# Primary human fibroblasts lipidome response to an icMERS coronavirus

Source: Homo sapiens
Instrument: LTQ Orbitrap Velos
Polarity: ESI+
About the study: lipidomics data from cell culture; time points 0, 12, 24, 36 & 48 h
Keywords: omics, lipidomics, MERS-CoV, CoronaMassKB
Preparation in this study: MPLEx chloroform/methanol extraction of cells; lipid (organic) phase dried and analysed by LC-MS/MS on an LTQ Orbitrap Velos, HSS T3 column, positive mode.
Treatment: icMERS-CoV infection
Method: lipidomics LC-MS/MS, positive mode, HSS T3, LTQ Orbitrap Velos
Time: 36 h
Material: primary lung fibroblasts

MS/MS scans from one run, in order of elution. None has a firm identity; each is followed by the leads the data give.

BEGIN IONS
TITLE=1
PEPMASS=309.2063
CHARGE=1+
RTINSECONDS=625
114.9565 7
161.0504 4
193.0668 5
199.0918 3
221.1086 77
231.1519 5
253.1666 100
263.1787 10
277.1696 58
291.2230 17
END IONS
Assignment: Ion formula C18H29O4+; adduct and structure open. A better scan would help confirm this. Much of the strong signal is not assigned to this ion.

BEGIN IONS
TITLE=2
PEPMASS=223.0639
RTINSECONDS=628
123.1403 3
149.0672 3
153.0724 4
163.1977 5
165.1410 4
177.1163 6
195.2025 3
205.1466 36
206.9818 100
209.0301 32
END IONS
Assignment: Reads as siloxane background ion. A better scan would help confirm this.

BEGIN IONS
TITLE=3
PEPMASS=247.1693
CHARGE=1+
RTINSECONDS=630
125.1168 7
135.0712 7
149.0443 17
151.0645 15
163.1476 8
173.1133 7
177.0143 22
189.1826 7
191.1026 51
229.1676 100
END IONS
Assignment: Ion formula C16H23O2+; adduct and structure open. A better scan would help confirm this. Much of the strong signal is not assigned to this ion.

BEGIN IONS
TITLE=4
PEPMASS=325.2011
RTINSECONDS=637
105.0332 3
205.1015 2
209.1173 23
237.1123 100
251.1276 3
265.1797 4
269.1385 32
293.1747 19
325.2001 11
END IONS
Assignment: Ion C18H29O5+, likely [M+H]+ of C18H28O5; structure open.
Annotated peaks: 325.2001 = C18H29O5+ precursor; 293.1747 = C17H25O4+; 269.1385 = C14H21O5+; 237.1123 = C13H17O4+; 209.1173 = C12H17O3+

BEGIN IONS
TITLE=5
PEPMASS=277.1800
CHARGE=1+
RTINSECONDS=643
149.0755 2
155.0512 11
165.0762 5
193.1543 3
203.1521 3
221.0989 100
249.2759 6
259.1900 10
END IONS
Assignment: Ion formula probably C17H25O3+. This ion alone may not settle the call. Much of the strong signal is not assigned to this ion.

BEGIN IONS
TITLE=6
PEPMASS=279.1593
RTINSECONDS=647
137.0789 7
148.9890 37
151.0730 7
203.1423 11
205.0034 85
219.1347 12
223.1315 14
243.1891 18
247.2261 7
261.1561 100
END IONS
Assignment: Ion formula C16H23O4+; adduct and structure open. A better scan would help confirm this. Much of the strong signal is not assigned to this ion.

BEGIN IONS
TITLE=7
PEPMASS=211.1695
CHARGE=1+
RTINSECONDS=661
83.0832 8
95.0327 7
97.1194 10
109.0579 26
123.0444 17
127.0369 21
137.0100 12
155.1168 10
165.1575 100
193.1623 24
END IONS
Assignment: Ion formula C13H23O2+; adduct and structure open. A better scan would help confirm this. Much of the strong signal is not assigned to this ion.

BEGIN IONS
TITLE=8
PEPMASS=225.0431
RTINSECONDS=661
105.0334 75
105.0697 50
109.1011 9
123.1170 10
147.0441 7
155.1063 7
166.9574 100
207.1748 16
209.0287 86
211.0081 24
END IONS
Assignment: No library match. No formula scored well. Low-mass fragments fit 105.0697 C8H9+.
